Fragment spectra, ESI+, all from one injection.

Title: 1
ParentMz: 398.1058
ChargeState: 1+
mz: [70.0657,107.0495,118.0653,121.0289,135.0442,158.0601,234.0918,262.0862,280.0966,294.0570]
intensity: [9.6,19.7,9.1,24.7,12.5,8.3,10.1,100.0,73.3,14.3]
Candidate ion formulas, none certain: C21H20NO5S+ (85% of fragment height). If right, neutral C21H19NO5S, [M+H]+. If C21H20NO5S+: fragment formulas: 280.0966 C17H14NO3+, 262.0862 C17H12NO2+, 234.0918 C16H12NO+, 158.0601 C10H8NO+, 135.0442 C8H7O2+, 121.0289 C7H5O2+, 118.0653 C8H8N+, 107.0495 C7H7O+, 70.0657 C4H8N+. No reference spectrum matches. Eluted at 7.7 min.

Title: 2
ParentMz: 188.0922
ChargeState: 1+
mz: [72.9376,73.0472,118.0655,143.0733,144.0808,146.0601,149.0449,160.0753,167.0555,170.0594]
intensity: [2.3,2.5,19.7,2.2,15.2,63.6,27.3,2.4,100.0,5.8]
Likely siloxane background ion. Estimated probability 0.95. Eluted at 7.8 min.

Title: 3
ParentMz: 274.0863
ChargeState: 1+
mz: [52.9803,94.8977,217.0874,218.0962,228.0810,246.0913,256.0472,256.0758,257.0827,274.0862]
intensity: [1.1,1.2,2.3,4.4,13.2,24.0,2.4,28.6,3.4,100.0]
Likely formula C18H11NO2 ([M+H]+, ion C18H12NO2+). Estimated probability 0.85. Eluted at 7.8 min.
Ranked candidates for C18H11NO2 [M+H]+: 2-(1H-indol-3-yl)naphthalene-1,4-dione, O=C1C=C(c2c[nH]c3ccccc23)C(=O)c2ccccc21 0.12 | 1-phenyl-9H-carbazole-3,4-dione, O=C1C=C(c2ccccc2)c2[nH]c3ccccc3c2C1=O 0.06 | Quinoline Yellow SS, O=C1c2ccccc2C(=O)C1c1ccc2ccccc2n1 0.05 | O=C1C=C(c2ccccc2)C(=O)c2c1[nH]c1ccccc21 (in silico) 0.05 | not listed 0.72
Peak assignments: 218.0962 C16H12N+ loss of C2O2 | 228.0810 C17H10N+ loss of CH2O2 | 246.0913 C17H12NO+ loss of CO | 256.0758 C18H10NO+ loss of H2O | 274.0862 C18H12NO2+ precursor

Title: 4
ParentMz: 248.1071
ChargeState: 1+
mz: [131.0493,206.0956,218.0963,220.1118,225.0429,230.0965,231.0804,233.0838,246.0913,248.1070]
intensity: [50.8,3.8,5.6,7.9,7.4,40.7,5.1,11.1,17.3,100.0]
Likely formula C17H13NO ([M+H]+, ion C17H14NO+). Estimated probability 0.77. Eluted at 8.1 min.
Ranked candidates for C17H13NO [M+H]+: 3-(2H-chromen-2-yl)-1H-indole, C1=CC(c2c[nH]c3ccccc23)Oc2ccccc21 0.21 | spiro[1H-quinoline-2,2'-chromene], C1=CC2(C=Cc3ccccc3O2)Nc2ccccc21 0.11 | 2-(2H-chromen-2-yl)-1H-indole, C1=CC(c2cc3ccccc3[nH]2)Oc2ccccc21 0.10 | 3-(4H-chromen-4-yl)-1H-indole, C1=CC(c2c[nH]c3ccccc23)c2ccccc2O1 0.08 | O=C1c2ccccc2CCc2[nH]c3ccccc3c21 0.08 | not listed 0.42
Peak assignments: 131.0493 C9H7O+ loss of C8H7N | 218.0963 C16H12N+ loss of CH2O | 220.1118 C16H14N+ loss of CO | 230.0965 C17H12N+ loss of H2O | 231.0804 C17H11O+ loss of NH3 | 233.0838 C16H11NO+• | 248.1070 C17H14NO+ precursor

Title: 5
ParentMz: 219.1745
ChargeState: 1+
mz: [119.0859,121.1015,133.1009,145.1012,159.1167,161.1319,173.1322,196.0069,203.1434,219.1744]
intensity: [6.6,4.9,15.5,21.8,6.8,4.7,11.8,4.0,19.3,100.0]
[M+H-H2O]+ of C15H24O2, probably 3,5-Di-tert-butyl-4-hydroxybenzyl alcohol, CC(C)(C)c1cc(CO)cc(C(C)(C)C)c1O. Estimated probability 0.81. Eluted at 8.1 min.
Ranked candidates for C15H24O2 [M+H-H2O]+: 3,5-Di-tert-butyl-4-hydroxybenzyl alcohol, CC(C)(C)c1cc(CO)cc(C(C)(C)C)c1O 0.81 | not listed 0.19
Peak assignments: 119.0859 C9H11+ loss of C6H12O | 121.1015 C9H13+ loss of C6H10O | 133.1009 C10H13+ loss of C5H10O | 145.1012 C11H13+ loss of C4H10O | 159.1167 C12H15+ loss of C3H8O | 161.1319 C12H17+ loss of C3H6O | 173.1322 C13H17+ loss of C2H6O | 203.1434 C14H19O+ loss of CH4 | 219.1744 C15H23O+ precursor

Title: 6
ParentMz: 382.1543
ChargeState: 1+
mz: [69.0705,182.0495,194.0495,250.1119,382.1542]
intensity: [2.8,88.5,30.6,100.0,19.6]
[M+H]+ of C16H23N5O4S, probably CSc1nc(NCC=C(C)C)c2ncn(C3OC(CO)C(O)C3O)c2n1. Likely class: Purine nucleosides. Estimated probability 0.78. Eluted at 8.3 min.
Ranked candidates for C16H23N5O4S [M+H]+: CSc1nc(NCC=C(C)C)c2ncn(C3OC(CO)C(O)C3O)c2n1 0.78 | not listed 0.22

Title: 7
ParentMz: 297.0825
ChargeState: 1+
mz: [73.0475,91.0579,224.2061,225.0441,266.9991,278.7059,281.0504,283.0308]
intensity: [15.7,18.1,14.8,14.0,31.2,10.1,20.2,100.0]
Probably not a sample metabolite as such: iron adduct ion, FeC10H25O4S+. Estimated probability 0.68. Eluted at 8.3 min.

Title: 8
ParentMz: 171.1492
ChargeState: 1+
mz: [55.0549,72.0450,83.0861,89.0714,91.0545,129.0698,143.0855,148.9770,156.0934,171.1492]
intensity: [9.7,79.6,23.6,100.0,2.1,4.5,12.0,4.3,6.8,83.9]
Likely formula C9H18N2O ([M+H]+, ion C9H19N2O+). Estimated probability 0.89. Eluted at 8.3 min.
Ranked candidates for C9H18N2O [M+H]+: 3-Cyclohexyl-1,1-dimethylurea, CN(C)C(=O)NC1CCCCC1 0.28 | not listed 0.72
Peak assignments: 55.0549 C4H7+ loss of C5H12N2O | 72.0450 C3H6NO+ loss of C6H13N | 83.0861 C6H11+ loss of C3H8N2O | 89.0714 C3H9N2O+ loss of C6H10 | 171.1492 C9H19N2O+ precursor

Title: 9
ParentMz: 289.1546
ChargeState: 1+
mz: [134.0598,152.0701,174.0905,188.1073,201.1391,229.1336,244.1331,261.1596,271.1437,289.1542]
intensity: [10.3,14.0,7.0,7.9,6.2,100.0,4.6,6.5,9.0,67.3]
Likely formula C16H20N2O3 ([M+H]+, ion C16H21N2O3+). Estimated probability 0.84. Eluted at 8.4 min.
Peak assignments: 134.0598 C8H8NO+ loss of C8H13NO2 | 152.0701 C8H10NO2+ loss of C8H11NO | 188.1073 C12H14NO+ loss of C4H7NO2 | 201.1391 C13H17N2+ loss of C3H4O3 | 229.1336 C14H17N2O+ loss of C2H4O2 | 244.1331 C15H18NO2+ loss of CH3NO | 261.1596 C15H21N2O2+ loss of CO | 271.1437 C16H19N2O2+ loss of H2O | 289.1542 C16H21N2O3+ precursor

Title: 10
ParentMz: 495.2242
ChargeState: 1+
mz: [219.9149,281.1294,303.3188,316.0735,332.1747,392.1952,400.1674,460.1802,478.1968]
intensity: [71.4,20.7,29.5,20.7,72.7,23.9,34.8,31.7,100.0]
Best ion formula, uncertain: C26H31N4O6+. Estimated probability 0.65. Eluted at 8.5 min.
Peak assignments: 281.1294 C17H17N2O2+ | 316.0735 C20H12O4+• | 332.1747 C18H24N2O4+• | 392.1952 C20H28N2O6+• | 400.1674 C24H22N3O3+ loss of C2H9NO3 | 478.1968 C26H28N3O6+ loss of NH3

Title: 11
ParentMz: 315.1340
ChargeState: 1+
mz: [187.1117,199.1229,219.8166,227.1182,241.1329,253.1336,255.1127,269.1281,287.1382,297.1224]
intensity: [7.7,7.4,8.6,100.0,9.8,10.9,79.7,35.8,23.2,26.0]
[M+H]+ of C17H18N2O4; a weak lead is C=CC1=C(C)C(=O)NC1=Cc1[nH]c(C=O)c(CCC(=O)O)c1C or something close to it. Likely class: Tetrapyrroles and derivatives. Estimated probability 0.51. Eluted at 8.6 min.
Ranked candidates for C17H18N2O4 [M+H]+: C=CC1=C(C)C(=O)NC1=Cc1[nH]c(C=O)c(CCC(=O)O)c1C 0.23 | C=CC1=C(C)C(=Cc2[nH]c(C=O)c(CCC(=O)O)c2C)NC1=O 0.23 | not listed 0.54
Peak assignments: 187.1117 C13H15O+ loss of C4H4N2O3 | 199.1229 C13H15N2+ loss of C4H4O4 | 227.1182 C14H15N2O+ loss of C3H4O3 | 253.1336 C16H17N2O+ loss of CH2O3 | 255.1127 C15H15N2O2+ loss of C2H4O2 | 269.1281 C16H17N2O2+ loss of CH2O2

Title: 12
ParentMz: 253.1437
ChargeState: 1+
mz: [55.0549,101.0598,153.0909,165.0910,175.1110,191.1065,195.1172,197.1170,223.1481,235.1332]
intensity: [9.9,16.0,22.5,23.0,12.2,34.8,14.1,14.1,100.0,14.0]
Best ion formula, uncertain: C14H21O4+. Eluted at 8.6 min.

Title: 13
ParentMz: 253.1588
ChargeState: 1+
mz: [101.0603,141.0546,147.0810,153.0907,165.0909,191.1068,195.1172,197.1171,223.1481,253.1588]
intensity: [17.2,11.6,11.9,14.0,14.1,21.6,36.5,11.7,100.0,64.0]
Losses from the precursor: CH2O to 223.1481. Candidate ion formulas, none certain: C18H21O+ (45% of fragment height). If C18H21O+: fragments: 223.1481 C17H19+, 195.1172 C15H15+, 147.0810 C10H11O+. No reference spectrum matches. Eluted at 8.7 min.

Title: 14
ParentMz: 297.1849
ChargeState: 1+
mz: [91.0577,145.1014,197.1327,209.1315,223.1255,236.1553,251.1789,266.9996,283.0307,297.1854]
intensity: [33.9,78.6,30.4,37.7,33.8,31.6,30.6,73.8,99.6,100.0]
Best ion formula, uncertain: C20H25O2+. Eluted at 9.0 min.

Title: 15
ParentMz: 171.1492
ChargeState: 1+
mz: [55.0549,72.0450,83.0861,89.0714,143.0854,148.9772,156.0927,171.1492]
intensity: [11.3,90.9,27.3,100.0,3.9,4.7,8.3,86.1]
Likely formula C9H18N2O ([M+H]+, ion C9H19N2O+). Estimated probability 0.90. Eluted at 9.1 min.
Ranked candidates for C9H18N2O [M+H]+: 3-Cyclohexyl-1,1-dimethylurea, CN(C)C(=O)NC1CCCCC1 0.28 | not listed 0.72
Peak assignments: 55.0549 C4H7+ loss of C5H12N2O | 72.0450 C3H6NO+ loss of C6H13N | 83.0861 C6H11+ loss of C3H8N2O | 89.0714 C3H9N2O+ loss of C6H10 | 171.1492 C9H19N2O+ precursor

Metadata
Organism: Nodularia sphaerocarpa PCC 7804
Acquired on: Q Exactive HF
Preparation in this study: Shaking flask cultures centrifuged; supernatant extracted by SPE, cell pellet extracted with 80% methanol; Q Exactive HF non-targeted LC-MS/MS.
Sample metadata: extract: solid phase extraction; material: culture supernatant; setting: shaking flask culture
Study: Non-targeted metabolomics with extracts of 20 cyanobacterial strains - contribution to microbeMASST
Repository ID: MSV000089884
